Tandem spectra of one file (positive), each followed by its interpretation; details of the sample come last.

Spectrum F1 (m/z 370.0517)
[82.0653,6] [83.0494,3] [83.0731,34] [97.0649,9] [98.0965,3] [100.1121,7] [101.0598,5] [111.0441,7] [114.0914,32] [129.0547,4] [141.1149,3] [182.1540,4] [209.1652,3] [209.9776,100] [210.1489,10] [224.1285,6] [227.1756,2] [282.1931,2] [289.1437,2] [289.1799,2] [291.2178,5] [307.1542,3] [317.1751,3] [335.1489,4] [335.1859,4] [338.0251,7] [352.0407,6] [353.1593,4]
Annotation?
Reads as metal adduct ion. Estimated probability 0.50. Retention time: 6.9 min.

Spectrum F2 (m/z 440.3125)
[85.0649,4] [88.1122,7][C5H14N+] [98.0965,100][C6H12N+] [100.1120,3] [110.0601,3] [111.0441,3] [128.0707,3] [170.1540,57][C10H20NO+] [180.1384,2] [196.1333,5][C11H18NO2+] [198.1489,100][C11H20NO2+] [208.1333,4] [210.1490,4] [215.1756,4][C11H23N2O2+] [226.1439,38][C12H20NO3+] [243.1704,5][C12H23N2O3+] [295.2381,3] [387.1818,3] [405.1927,3] [440.3154,4][C23H42N3O5+ precursor]
Which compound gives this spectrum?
Best ion formula, uncertain: C23H42N3O5+. Estimated probability 0.56. Retention time: 6.5 min.

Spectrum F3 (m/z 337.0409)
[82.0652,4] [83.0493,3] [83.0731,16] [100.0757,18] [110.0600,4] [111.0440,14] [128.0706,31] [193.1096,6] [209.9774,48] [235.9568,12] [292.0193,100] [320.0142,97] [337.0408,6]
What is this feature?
Losses from the precursor: NH3 to 320.0142, CH3NO to 292.0193. Formula candidates: C8H15N2NaO9P+ 0.61; C15H14ClN2O3S+ 0.35. If right, neutral C8H15N2O9P, [M+Na]+. Under C8H15N2NaO9P+: fragment formulas: 320.0142 C8H12NNaO9P+, 292.0193 C7H12NNaO8P+, 235.9568 C3H4NNaO8P+, 209.9774 C2H6NNaO7P+, 111.0440 C6H7O2+, 110.0600 C6H8NO+, 100.0757 C5H10NO+. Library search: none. Retention time: 6.4 min.

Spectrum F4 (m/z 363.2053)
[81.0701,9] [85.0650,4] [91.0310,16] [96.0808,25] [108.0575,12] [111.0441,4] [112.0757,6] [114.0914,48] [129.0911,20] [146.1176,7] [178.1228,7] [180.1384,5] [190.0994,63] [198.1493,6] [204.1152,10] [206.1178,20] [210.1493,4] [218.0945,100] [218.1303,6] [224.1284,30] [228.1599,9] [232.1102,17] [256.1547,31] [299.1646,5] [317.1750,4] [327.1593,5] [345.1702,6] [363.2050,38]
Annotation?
Low-mass fragments fit 146.1176 C7H16NO2+, 129.0911 C7H13O2+, 114.0914 C6H12NO+, 112.0757 C6H10NO+, 96.0808 C6H10N+, 81.0701 C6H9+. Formula: undetermined. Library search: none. Retention time: 6.7 min.

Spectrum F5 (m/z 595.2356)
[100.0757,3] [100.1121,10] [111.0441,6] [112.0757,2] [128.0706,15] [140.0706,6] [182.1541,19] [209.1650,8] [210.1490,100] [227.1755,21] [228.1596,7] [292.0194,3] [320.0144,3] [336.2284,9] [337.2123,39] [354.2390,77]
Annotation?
Low-mass fragments fit 140.0706 C7H10NO2+, 111.0441 C6H7O2+, 100.1121 C6H14N+. Formula: undetermined. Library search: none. Retention time: 6.5 min.

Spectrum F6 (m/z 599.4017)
[100.0757,25][C5H10NO+] [100.1121,25][C6H14N+] [111.0440,7][C6H7O2+] [114.0550,12][C5H8NO2+] [114.0914,36][C6H12NO+] [115.0754,20][C6H11O2+] [128.0706,12] [140.0706,6][C7H10NO2+] [182.1540,23][C11H20NO+] [192.1019,12][C11H14NO2+] [196.1332,40][C11H18NO2+] [209.1649,15][C12H21N2O+] [210.1132,6][C11H16NO3+] [210.1489,100][C12H20NO2+] [227.1754,9][C12H23N2O2+] [228.1595,27][C12H22NO3+] [242.1387,11][C12H20NO4+] [245.1860,10][C12H25N2O3+] [323.1967,13][C17H27N2O4+] [336.2282,5][C18H30N3O3+] [337.2122,18][C18H29N2O4+] [341.2437,8][C18H33N2O4+] [355.2227,16][C18H31N2O5+] [358.2701,19][C18H36N3O4+] [468.3072,11][C24H42N3O6+] [567.3757,7][C29H51N4O7+ (CH4O lost)] [581.3913,17][C30H53N4O7+ (H2O lost)] [599.4017,55][C30H55N4O8+ precursor]
Which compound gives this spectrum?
Tentatively O=C(O)CCCCCNC(=O)CCCCCNC(=O)CCCCCNC(=O)CCCCCNC(=O)CCCCC(=O)O or a related isomer (C30H54N4O8, [M+H]+). Likely class: Fatty Acyls. Estimated probability 0.52. Retention time: 5.7 min.
Possible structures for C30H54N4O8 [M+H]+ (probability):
  O=C(O)CCCCCNC(=O)CCCCCNC(=O)CCCCCNC(=O)CCCCCNC(=O)CCCCC(=O)O, p=12%
  something else, p=88%

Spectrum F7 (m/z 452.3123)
[83.0857,3] [84.0809,9][C5H10N+] [98.0965,3] [100.0757,2] [100.1121,11][C6H14N+] [110.0601,5][C6H8NO+] [111.0441,8][C6H7O2+] [112.0758,2] [114.0914,4] [128.0707,11] [140.0707,5][C7H10NO2+] [166.1227,3] [180.1384,5][C11H18NO+] [182.1541,22][C11H20NO+] [194.1177,3] [210.1490,100][C12H20NO2+] [211.1524,3] [227.1755,7][C12H23N2O2+] [228.1597,16][C12H22NO3+] [242.1753,20][C13H24NO3+] [337.2123,24][C18H29N2O4+] [355.2204,3] [369.2387,42][C19H33N2O5+ (C5H9N lost)] [399.1848,2] [417.1533,2] [417.2007,2] [452.3142,4][C24H42N3O5+ precursor]
What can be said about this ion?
Best ion formula, uncertain: C24H42N3O5+. Estimated probability 0.56. Retention time: 6.0 min.

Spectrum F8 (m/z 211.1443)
[84.0809,2] [88.1121,9][C5H14N+] [95.0492,5][C6H7O+] [96.0444,28][C5H6NO+] [105.0335,60][C7H5O+] [107.0855,2] [114.0550,3] [123.0553,16][C6H7N2O+ (C5H12O lost)] [124.0393,9][C6H6NO2+ (C5H13N lost)] [142.0499,47] [149.0598,100] [152.1070,6][C9H14NO+ (C2H5NO lost)] [169.1336,53][C9H17N2O+ (C2H2O lost)] [193.1344,5][C11H17N2O+ (H2O lost)] [194.1176,2] [211.1442,41][C11H19N2O2+ precursor]
Identity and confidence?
Best ion formula, uncertain: C11H19N2O2+. Estimated probability 0.69. Retention time: 5.8 min.

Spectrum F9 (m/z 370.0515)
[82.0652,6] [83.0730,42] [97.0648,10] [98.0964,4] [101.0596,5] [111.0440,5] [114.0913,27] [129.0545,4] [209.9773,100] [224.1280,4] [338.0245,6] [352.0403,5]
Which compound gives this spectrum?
Reads as metal adduct ion. Estimated probability 0.50. Retention time: 6.8 min.

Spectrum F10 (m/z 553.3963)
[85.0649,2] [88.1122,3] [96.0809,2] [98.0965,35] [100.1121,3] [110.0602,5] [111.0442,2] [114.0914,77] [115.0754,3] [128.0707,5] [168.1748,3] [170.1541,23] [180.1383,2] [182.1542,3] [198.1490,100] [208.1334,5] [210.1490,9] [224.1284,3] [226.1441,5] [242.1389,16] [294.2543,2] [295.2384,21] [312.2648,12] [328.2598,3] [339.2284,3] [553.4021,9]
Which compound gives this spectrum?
Formula candidates: C29H53N4O6+ 0.74. If right, neutral C29H52N4O6, [M+H]+. Under C29H53N4O6+: assigned ions: 312.2648 C17H34N3O2+, 295.2384 C17H31N2O2+, 242.1389 C12H20NO4+, 226.1441 C12H20NO3+, 210.1490 C12H20NO2+, 208.1334 C12H18NO2+, 198.1490 C11H20NO2+, 170.1541 C10H20NO+, 114.0914 C6H12NO+, 110.0602 C6H8NO+, 98.0965 C6H12N+. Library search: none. Retention time: 6.6 min.

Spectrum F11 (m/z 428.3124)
[82.0653,10][C5H8N+] [85.0649,5][C5H9O+] [98.0965,7][C6H12N+] [100.1121,6][C6H14N+] [110.0601,75][C6H8NO+] [114.0551,10][C5H8NO2+] [122.0732,12][C8H10O+•] [156.1383,6][C9H18NO+] [170.1540,15][C10H20NO+] [180.1383,100][C11H18NO+] [184.1333,11][C10H18NO2+] [196.1333,24][C11H18NO2+] [197.1649,34][C11H21N2O+] [198.1488,26][C11H20NO2+] [204.1151,61][C13H16O2+•] [210.1490,9][C12H20NO2+] [232.1100,85][C14H16O3+•] [306.2175,5] [307.2018,41] [323.1967,12] [329.1747,5] [347.1482,5] [375.1802,7] [393.1527,8] [393.1920,6] [410.2557,6] [410.3019,7][C22H40N3O4+ (H2O lost)] [428.3132,7][C22H42N3O5+ precursor]
Best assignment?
Ion C22H42N3O5+, likely [M+H]+ of C22H41N3O5; structure open. This scan alone may not settle the call. Estimated probability 0.80. Retention time: 6.3 min.

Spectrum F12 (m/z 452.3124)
[81.0701,4][C6H9+] [84.0809,5][C5H10N+] [86.0602,4][C4H8NO+] [98.0965,27][C6H12N+] [100.1121,7][C6H14N+] [111.0441,6][C6H7O2+] [114.0551,29][C5H8NO2+] [114.0914,100][C6H12NO+] [115.0947,50] [126.0550,5][C6H8NO2+] [128.0707,7] [182.1541,11][C11H20NO+] [196.1333,48][C11H18NO2+] [208.1334,4][C12H18NO2+] [210.1490,51][C12H20NO2+] [225.1312,4] [227.1757,4] [228.1596,8][C12H22NO3+] [242.1388,7][C12H20NO4+] [242.1752,10][C13H24NO3+] [243.1421,15] [292.0196,6] [293.0228,8] [320.0138,4] [321.0177,7] [323.1968,41][C17H27N2O4+] [337.2124,12][C18H29N2O4+] [369.2386,21][C19H33N2O5+ (C5H9N lost)]
What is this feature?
Best ion formula, uncertain: C24H42N3O5+. Possibly formed in the source. Estimated probability 0.59. Retention time: 6.8 min.

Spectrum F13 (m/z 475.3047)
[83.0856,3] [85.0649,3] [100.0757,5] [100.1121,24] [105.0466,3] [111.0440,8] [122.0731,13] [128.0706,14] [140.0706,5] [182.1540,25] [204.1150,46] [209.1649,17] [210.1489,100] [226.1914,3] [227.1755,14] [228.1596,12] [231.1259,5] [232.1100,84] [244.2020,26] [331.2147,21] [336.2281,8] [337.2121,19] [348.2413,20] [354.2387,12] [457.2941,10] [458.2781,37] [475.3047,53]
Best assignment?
Losses from the precursor: NH3 to 458.2781. Low-mass fragments fit 111.0440 C6H7O2+, 100.1121 C6H14N+, 100.0757 C5H10NO+. Formula candidates: C27H40N4NaO2+ 0.42. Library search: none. Retention time: 5.9 min.

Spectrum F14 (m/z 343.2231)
[83.0856,24][C6H11+] [84.0889,11] [85.0649,5][C5H9O+] [88.1121,11][C5H14N+] [89.1153,3] [96.0807,3] [100.1120,6][C6H14N+] [111.0440,4] [114.0913,100][C6H12NO+] [128.0706,11] [128.1069,62][C7H14NO+] [129.1104,36] [145.1335,10][C7H17N2O+] [146.1372,7] [170.1539,40][C10H20NO+] [171.1574,44] [198.1489,66][C11H20NO2+] [199.1522,92] [214.1438,4] [224.1282,3] [227.1947,4] [228.1789,6] [242.1387,10][C12H20NO4+] [255.1693,19] [256.1736,49] [259.1653,5][C12H23N2O4+ (C5H8O lost)] [315.2835,13] [325.2679,11]
What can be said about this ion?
Ion C17H31N2O5+, likely [M+H]+ of C17H30N2O5; structure open. Estimated probability 0.72. Retention time: 6.0 min.

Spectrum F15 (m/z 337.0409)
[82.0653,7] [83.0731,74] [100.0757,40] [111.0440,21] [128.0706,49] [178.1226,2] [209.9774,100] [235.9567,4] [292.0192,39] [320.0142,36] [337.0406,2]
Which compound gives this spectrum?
Losses from the precursor: NH3 to 320.0142, CH3NO to 292.0192. Formula candidates: C15H14ClN2O3S+ 0.57; C8H15N2NaO9P+ 0.28. If right, neutral C15H13ClN2O3S, [M+H]+. Under C15H14ClN2O3S+: peaks explained: 320.0142 C15H11ClNO3S+, 292.0192 C14H11ClNO2S+, 209.9774 C9H5ClNOS+, 111.0440 C6H7O2+, 100.0757 C5H10NO+, 82.0653 C5H8N+. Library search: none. Retention time: 5.7 min.

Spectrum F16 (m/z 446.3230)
[96.0808,48][C6H10N+] [97.0649,4] [98.0965,3] [100.1122,4] [111.0441,2] [114.0914,92][C6H12NO+] [128.0706,2] [129.0911,50][C7H13O2+] [146.1177,10][C7H16NO2+] [170.1541,3] [178.1228,13][C11H16NO+] [180.1384,8][C11H18NO+] [182.1540,3] [195.1495,5][C11H19N2O+] [198.1490,6][C11H20NO2+] [206.1177,45][C12H16NO2+] [210.1491,8][C12H20NO2+] [224.1283,75][C12H18NO3+] [228.1597,16][C12H22NO3+] [242.1387,3] [256.1546,94][C13H22NO4+] [369.2390,2] [383.2547,2] [401.2650,100][C20H37N2O6+ (C2H7N lost)]
Which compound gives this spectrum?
Best ion formula, uncertain: C22H44N3O6+. Estimated probability 0.69. Retention time: 6.6 min.

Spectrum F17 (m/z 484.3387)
[81.0701,8][C6H9+] [84.0809,33][C5H10N+] [98.0965,37][C6H12N+] [100.1121,17][C6H14N+] [111.0441,9][C6H7O2+] [114.0914,12][C6H12NO+] [128.0706,13] [140.0706,5][C7H10NO2+] [182.1541,23][C11H20NO+] [198.1490,14][C11H20NO2+] [208.1333,6][C12H18NO2+] [209.1650,6][C12H21N2O+] [210.1490,100][C12H20NO2+] [212.1283,8][C11H18NO3+] [224.1284,6][C12H18NO3+] [226.1440,18][C12H20NO3+] [227.1755,8][C12H23N2O2+] [228.1597,23][C12H22NO3+] [242.1754,6][C13H24NO3+] [256.1545,10][C13H22NO4+] [259.2017,6][C13H27N2O3+] [273.1811,7][C13H25N2O4+] [337.2124,37][C18H29N2O4+] [355.2230,39][C18H31N2O5+] [369.2390,13][C19H33N2O5+] [452.3124,7][C24H42N3O5+ (CH4O lost)] [466.3287,5][C25H44N3O5+ (H2O lost)] [484.3397,15][C25H46N3O6+ precursor]
Identity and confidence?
Best ion formula, uncertain: C25H46N3O6+. Estimated probability 0.73. Retention time: 6.0 min.

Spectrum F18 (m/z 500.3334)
[83.0856,3] [100.0757,71][C5H10NO+] [100.1120,20][C6H14N+] [111.0441,9][C6H7O2+] [115.0754,44][C6H11O2+] [128.0706,11] [140.0706,5][C7H10NO2+] [164.1071,11][C10H14NO+] [166.1228,4] [182.1540,24][C11H20NO+] [192.1019,36][C11H14NO2+] [209.1649,5][C12H21N2O+] [210.1152,15][C14H14N2+•] [210.1488,100][C12H20NO2+] [214.1438,3] [227.1753,6][C12H23N2O2+] [228.1596,12][C12H22NO3+] [242.1388,25][C12H20NO4+] [242.1752,17][C13H24NO3+] [259.2017,19][C13H27N2O3+] [337.2123,17][C18H29N2O4+] [340.2598,4][C18H34N3O3+] [341.2436,8][C18H33N2O4+] [358.2701,4] [369.2386,20][C19H33N2O5+] [468.3071,12][C24H42N3O6+ (CH4O lost)] [482.3223,4] [500.3333,48][C25H46N3O7+ precursor]
Identity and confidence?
Ion C25H46N3O7+, likely [M+H]+ of C25H45N3O7; structure open. Estimated probability 0.88. Retention time: 6.2 min.

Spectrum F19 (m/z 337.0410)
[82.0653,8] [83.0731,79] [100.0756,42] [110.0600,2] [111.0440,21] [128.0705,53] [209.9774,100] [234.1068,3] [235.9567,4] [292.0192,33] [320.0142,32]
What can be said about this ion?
Losses from the precursor: NH3 to 320.0142, CH3NO to 292.0192. Formula candidates: C15H14ClN2O3S+ 0.63; C8H15N2NaO9P+ 0.26. If right, neutral C15H13ClN2O3S, [M+H]+. Under C15H14ClN2O3S+: fragments: 320.0142 C15H11ClNO3S+, 292.0192 C14H11ClNO2S+, 209.9774 C9H5ClNOS+, 111.0440 C6H7O2+, 100.0756 C5H10NO+, 82.0653 C5H8N+. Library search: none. Retention time: 5.9 min.

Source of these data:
Source given for the study: environmental samples
Instrument: Q Exactive
Study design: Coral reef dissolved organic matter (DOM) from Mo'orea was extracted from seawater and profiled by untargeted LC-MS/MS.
Method: Q Exactive LC-MS/MS, PPL extract
Material: seawater DOM (PPL extract)
Setting: coral reef, Mo'orea
Study: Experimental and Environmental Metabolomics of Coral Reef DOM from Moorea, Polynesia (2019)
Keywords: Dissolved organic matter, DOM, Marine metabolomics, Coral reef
